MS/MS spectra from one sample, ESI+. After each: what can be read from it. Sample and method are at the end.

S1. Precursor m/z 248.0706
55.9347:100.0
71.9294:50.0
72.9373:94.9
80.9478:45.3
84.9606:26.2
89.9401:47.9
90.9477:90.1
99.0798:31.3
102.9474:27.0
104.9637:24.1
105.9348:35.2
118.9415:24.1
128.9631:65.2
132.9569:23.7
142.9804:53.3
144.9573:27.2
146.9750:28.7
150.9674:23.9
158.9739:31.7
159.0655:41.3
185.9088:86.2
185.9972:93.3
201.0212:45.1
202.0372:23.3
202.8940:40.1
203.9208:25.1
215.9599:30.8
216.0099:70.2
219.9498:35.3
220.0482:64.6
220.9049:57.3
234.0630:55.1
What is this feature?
Likely iron adduct ion: FeC10H19NONa+. The spectrum may be mixed. Retention time: 675 s. Collision energy 32.

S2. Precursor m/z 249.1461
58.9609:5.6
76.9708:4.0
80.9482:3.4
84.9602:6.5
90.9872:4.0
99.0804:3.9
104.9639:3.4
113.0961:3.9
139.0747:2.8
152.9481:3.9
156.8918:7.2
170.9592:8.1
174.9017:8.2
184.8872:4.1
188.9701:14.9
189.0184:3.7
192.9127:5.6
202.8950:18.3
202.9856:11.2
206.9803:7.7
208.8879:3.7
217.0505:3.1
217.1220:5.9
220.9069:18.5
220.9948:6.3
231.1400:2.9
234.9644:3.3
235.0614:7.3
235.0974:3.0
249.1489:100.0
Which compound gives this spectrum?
Small ions: 113.0961 C7H13O+, 99.0804 C6H11O+. The spectrum may be mixed. Retention time: 676 s. Collision energy 32.

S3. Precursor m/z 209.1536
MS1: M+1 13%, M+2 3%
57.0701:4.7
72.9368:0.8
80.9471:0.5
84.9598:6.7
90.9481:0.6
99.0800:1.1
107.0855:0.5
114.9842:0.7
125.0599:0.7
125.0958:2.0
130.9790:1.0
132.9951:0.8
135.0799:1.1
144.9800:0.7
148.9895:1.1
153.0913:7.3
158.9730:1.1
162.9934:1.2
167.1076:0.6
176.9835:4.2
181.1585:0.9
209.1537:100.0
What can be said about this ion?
C13H21O2+; most likely C13H20O2 as [M+H]+. No structure assigned. Retention time: 676 s. Collision energy 32.
Peaks: 209.1537 C13H21O2+ precursor | 181.1585 C12H21O+ (loss of CO) | 167.1076 C10H15O2+ (loss of C3H6) | 153.0913 C9H13O2+ (loss of C4H8) | 135.0799 C9H11O+ (loss of C4H10O) | 125.0958 C8H13O+ (loss of C5H8O) | 125.0599 C7H9O2+ (loss of C6H12) | 107.0855 C8H11+ | 99.0800 C6H11O+ | 57.0701 C4H9+

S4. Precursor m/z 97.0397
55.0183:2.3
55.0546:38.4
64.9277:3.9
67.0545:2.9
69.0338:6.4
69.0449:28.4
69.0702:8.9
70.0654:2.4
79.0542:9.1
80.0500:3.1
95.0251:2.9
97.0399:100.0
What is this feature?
C4H5N2O+; most likely C4H4N2O as [M+H]+. No structure assigned. The spectrum may be mixed. Retention time: 677 s. Collision energy 32.

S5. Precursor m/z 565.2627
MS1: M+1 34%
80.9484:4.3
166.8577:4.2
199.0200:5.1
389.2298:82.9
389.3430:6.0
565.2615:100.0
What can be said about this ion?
Tentative composition C27H42NaO11+. This scan alone may not settle the call. Retention time: 677 s. Collision energy 32.
Peaks: 565.2615 C27H42NaO11+ precursor | 389.2298 C21H34NaO5+
Structure candidates for C27H42O11 [M+Na]+, most likely first: CC12CCC(O)CC1CCC1C2C(O)CC2(C)C1CCC2(O)C(=O)COC1OC(C(=O)O)C(O)C(O)C1O (26%) | not listed (74%)

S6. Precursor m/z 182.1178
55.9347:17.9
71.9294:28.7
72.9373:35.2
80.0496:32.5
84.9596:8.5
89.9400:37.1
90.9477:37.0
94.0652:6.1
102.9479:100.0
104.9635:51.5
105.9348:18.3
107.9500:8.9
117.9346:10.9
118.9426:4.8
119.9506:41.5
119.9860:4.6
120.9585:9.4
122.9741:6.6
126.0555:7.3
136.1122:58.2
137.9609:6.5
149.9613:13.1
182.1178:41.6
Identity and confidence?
Tentative composition C10H16NO2+. Much of the strong signal is not assigned to this ion. The spectrum may be mixed. Retention time: 678 s. Collision energy 32.

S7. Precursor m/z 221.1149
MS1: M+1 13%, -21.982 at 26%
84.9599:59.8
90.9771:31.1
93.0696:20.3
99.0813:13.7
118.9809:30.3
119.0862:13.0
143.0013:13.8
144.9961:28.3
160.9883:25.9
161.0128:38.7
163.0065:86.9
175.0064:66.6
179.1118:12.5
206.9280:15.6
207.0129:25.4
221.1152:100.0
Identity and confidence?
Small ions: 93.0696 C7H9+. Retention time: 678 s. Collision energy 32.

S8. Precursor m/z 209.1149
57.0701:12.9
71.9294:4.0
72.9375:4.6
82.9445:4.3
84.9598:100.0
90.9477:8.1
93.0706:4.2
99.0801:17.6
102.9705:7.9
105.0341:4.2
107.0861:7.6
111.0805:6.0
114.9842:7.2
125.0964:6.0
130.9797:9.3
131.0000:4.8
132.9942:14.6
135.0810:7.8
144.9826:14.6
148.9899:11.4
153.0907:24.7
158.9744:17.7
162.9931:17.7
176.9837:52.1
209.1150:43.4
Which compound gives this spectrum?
The ion is C10H18NaO3+. This ion alone may not settle the call. The spectrum may be mixed. Retention time: 678 s. Collision energy 32.

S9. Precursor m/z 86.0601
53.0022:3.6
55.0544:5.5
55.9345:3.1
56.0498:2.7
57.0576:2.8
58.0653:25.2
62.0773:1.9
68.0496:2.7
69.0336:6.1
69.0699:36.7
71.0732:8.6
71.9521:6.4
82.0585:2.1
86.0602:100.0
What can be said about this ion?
The ion is C4H8NO+. Possibly formed in the source. The spectrum may be mixed. Retention time: 678 s. Collision energy 32.

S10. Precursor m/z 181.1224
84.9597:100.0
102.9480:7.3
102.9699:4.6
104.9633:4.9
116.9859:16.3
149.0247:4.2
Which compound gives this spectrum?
Tentative composition C11H17O2+. This spectrum alone may not be enough to confirm it. Much of the strong signal is not assigned to this ion. The spectrum may be mixed. Retention time: 678 s. Collision energy 32.

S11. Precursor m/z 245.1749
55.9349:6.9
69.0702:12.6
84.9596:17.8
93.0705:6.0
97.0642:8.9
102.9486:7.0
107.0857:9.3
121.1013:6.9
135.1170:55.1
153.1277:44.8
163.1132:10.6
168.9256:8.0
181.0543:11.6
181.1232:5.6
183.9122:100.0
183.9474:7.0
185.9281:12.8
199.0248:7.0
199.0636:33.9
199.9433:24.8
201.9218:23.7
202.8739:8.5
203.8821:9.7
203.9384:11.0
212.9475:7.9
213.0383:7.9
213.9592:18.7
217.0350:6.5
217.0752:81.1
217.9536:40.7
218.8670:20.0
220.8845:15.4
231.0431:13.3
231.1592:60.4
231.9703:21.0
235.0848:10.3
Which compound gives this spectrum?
C13H25O4+; most likely C13H24O4 as [M+H]+. No structure assigned. Much of the strong signal is not assigned to this ion. The spectrum may be mixed. Retention time: 679 s. Collision energy 32.

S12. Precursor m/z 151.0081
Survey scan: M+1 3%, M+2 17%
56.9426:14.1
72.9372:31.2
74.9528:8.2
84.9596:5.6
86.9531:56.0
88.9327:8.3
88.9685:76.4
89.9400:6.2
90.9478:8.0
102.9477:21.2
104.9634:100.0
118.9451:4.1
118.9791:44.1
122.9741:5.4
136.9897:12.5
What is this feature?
Likely inorganic or metal-containing ion. Retention time: 679 s. Collision energy 32.

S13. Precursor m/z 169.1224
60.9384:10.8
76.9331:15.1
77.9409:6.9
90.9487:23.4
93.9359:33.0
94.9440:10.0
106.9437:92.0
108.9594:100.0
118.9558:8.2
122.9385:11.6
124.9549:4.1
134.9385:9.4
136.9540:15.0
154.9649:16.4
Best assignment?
C10H17O2+; most likely C10H16O2 as [M+H]+. No structure assigned. Much of the strong signal is not assigned to this ion. The spectrum may be mixed. Retention time: 679 s. Collision energy 32.

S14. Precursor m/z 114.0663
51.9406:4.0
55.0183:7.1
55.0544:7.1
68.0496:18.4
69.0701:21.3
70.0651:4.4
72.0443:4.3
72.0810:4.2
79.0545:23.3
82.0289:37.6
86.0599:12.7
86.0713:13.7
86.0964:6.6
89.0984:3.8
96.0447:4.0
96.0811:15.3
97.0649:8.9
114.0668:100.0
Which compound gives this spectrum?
The ion is C4H8N3O+. The spectrum may be mixed. Retention time: 679 s. Collision energy 32.

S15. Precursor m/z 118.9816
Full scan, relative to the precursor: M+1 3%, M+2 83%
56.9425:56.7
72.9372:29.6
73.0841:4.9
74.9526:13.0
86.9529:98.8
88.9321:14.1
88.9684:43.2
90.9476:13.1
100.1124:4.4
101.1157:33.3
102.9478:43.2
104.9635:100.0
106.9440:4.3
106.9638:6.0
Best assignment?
Likely inorganic or metal-containing ion. Retention time: 679 s. Collision energy 32.

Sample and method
Source: Homo sapiens
Mass spectrometer: Thermo Q Exactive HF-X Orbitrap
Preparation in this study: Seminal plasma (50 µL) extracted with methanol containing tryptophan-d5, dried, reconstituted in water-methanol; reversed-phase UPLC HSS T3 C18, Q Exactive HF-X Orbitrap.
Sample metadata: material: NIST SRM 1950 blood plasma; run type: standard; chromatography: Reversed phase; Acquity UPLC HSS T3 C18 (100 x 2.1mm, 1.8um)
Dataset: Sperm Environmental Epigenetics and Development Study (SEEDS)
